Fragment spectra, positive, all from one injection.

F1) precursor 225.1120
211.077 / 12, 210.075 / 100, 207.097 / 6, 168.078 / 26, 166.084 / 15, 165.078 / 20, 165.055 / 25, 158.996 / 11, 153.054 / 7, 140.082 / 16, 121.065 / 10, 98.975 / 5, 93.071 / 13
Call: Ion formula probably C12H17O4+. This scan alone may not settle the call. Retention time: 3.1 min.

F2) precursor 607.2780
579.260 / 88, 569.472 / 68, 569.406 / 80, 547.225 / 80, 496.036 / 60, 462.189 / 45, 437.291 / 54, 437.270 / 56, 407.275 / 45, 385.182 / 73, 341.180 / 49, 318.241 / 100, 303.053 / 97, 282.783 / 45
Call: Likely siloxane background ion. This scan alone may not settle the call. Retention time: 9.1 min.

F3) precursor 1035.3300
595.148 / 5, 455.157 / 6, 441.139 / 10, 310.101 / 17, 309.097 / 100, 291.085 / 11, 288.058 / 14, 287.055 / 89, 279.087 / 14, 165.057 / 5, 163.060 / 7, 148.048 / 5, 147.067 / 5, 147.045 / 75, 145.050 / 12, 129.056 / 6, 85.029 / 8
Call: Ion formula probably C48H59O25+. Retention time: 3.7 min.
Annotated peaks: 85.029: C4H5O2+; 129.056: C6H9O3+; 145.050: C6H9O4+; 147.045: C9H7O2+; 163.060: C6H11O5+; 279.087: C14H15O6+; 287.055: C15H11O6+; 291.085: C15H15O6+; 309.097: C15H17O7+; 441.139: C20H25O11+

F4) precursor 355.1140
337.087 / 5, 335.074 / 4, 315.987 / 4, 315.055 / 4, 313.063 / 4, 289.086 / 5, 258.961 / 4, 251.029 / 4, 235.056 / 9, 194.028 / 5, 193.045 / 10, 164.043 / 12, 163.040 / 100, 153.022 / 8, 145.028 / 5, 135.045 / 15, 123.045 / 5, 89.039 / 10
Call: Ion C20H19O6+, likely [M+H]+ of C20H18O6; structure open. Class: Cinnamic acids and derivatives. This scan alone may not settle the call. Retention time: 2.0 min.
Annotated peaks: 89.039: C7H5+; 123.045: C7H7O2+; 135.045: C8H7O2+; 145.028: C9H5O2+; 163.040: C9H7O3+; 289.086: C19H13O3+
Structure candidates for C20H18O6 [M+H]+, most likely first: COc1cc(C=CC(=O)CC(=O)C=Cc2ccc(O)c(O)c2)ccc1O: 36%; not listed: 64%

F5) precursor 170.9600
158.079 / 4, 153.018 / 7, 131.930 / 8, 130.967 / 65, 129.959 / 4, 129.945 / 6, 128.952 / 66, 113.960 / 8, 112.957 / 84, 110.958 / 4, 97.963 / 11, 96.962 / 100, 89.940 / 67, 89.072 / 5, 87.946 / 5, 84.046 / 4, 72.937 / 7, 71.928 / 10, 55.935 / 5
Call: Likely inorganic or metal-containing ion. Retention time: 1.3 min.

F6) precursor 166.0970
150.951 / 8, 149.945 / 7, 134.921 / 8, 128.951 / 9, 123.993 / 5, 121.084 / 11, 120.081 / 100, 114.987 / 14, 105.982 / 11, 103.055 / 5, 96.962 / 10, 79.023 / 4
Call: Ion formula probably C8H12N3O+. This scan alone may not settle the call. Retention time: 1.3 min.

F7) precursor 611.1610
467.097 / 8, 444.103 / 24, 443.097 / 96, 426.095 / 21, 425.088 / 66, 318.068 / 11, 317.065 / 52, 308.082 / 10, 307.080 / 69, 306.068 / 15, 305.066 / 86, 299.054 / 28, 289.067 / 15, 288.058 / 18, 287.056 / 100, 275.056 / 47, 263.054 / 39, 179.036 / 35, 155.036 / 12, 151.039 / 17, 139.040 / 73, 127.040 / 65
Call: Ion formula probably C27H31O16+. This scan alone may not settle the call. Retention time: 1.6 min.
Annotated peaks: 127.040: C6H7O3+; 139.040: C7H7O3+; 151.039: C8H7O3+; 179.036: C9H7O4+; 263.054: C13H11O6+; 275.056: C14H11O6+; 287.056: C15H11O6+; 299.054: C16H11O6+; 305.066: C15H13O7+; 307.080: C15H15O7+; 317.065: C16H13O7+; 443.097: C22H19O10+; 467.097: C24H19O10+

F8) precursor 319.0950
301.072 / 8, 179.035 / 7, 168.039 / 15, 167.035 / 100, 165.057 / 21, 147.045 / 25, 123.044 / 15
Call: Ion formula probably C20H15O4+. This scan alone may not settle the call. Retention time: 3.6 min.
Annotated peaks: 123.044: C7H7O2+; 147.045: C9H7O2+; 167.035: C8H7O4+; 179.035: C9H7O4+

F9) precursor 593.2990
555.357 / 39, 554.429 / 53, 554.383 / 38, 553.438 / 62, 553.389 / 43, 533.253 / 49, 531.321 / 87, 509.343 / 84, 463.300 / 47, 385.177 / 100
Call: Likely siloxane background ion. This scan alone may not settle the call. Retention time: 9.9 min.

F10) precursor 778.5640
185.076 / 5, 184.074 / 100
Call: Ion C41H81NO10P+, likely [M+H]+ of C41H80NO10P; structure open. Class: Glycerophospholipids. Retention time: 9.0 min.

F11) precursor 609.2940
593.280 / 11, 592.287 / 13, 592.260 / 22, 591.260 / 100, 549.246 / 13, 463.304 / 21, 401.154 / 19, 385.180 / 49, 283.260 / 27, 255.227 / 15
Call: Likely siloxane background ion. This scan alone may not settle the call. Retention time: 9.5 min.

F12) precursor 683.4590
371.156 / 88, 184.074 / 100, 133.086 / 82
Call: Likely siloxane background ion. This scan alone may not settle the call. Retention time: 8.4 min.

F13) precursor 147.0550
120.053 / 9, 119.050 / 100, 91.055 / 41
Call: Ion formula C8H7N2O+; adduct and structure open. Retention time: 2.3 min.

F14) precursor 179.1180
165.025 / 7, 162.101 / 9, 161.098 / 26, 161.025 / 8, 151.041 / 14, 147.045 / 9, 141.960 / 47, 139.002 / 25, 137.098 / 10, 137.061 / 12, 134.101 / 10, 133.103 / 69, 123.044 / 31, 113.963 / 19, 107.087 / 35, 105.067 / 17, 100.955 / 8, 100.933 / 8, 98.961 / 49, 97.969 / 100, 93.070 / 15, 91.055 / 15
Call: Ion formula probably C10H15N2O+. Retention time: 3.3 min.

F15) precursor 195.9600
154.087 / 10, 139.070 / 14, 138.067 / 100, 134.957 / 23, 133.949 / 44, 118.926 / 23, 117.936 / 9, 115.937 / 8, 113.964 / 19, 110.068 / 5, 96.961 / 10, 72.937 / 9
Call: Likely inorganic or metal-containing ion. Retention time: 1.2 min.

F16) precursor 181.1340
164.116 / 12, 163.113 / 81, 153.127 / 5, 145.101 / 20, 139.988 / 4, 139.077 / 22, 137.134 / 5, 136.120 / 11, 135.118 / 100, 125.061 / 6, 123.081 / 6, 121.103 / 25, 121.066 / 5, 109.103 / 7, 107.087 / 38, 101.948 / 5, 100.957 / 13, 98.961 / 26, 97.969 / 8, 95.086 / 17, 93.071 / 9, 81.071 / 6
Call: Ion formula probably C10H17N2O+. This ion alone may not settle the call. Retention time: 5.2 min.

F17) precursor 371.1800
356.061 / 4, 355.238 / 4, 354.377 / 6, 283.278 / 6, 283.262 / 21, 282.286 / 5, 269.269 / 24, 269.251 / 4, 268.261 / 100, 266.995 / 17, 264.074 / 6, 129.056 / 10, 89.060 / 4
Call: Likely siloxane background ion. This scan alone may not settle the call. Retention time: 8.7 min.

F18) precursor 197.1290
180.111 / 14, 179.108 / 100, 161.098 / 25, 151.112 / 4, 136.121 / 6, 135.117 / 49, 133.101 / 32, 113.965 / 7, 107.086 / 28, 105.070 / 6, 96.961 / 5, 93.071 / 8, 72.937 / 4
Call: Ion formula probably C10H17N2O2+. Retention time: 3.3 min.

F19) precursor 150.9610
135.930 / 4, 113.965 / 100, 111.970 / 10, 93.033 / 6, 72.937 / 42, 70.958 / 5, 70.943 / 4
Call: Likely inorganic or metal-containing ion. Retention time: 1.6 min.

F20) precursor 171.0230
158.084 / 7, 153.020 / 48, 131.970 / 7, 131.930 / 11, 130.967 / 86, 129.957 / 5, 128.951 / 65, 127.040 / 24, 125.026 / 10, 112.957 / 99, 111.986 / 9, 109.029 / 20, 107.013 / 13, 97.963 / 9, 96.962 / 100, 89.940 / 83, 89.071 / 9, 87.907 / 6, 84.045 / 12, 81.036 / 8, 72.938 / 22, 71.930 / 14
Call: Likely inorganic or metal-containing ion. Retention time: 1.2 min.

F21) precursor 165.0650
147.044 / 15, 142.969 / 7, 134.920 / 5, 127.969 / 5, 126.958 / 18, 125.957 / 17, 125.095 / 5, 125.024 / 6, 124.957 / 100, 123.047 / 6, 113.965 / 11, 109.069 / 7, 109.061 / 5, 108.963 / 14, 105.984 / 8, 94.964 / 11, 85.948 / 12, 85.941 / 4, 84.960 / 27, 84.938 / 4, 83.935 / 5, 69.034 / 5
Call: Likely inorganic or metal-containing ion. This scan alone may not settle the call. Retention time: 2.9 min.

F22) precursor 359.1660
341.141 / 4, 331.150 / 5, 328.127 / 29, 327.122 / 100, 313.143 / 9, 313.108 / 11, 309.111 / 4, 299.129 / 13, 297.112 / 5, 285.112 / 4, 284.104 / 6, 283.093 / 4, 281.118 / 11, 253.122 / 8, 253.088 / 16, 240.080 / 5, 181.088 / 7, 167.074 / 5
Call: Likely metal adduct ion. Retention time: 4.0 min.

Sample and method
Organism: Camellia sinensis
Material: green tea
Data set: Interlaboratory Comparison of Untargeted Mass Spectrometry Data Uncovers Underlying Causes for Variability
Keywords: natural products, green tea, comparison
Accession: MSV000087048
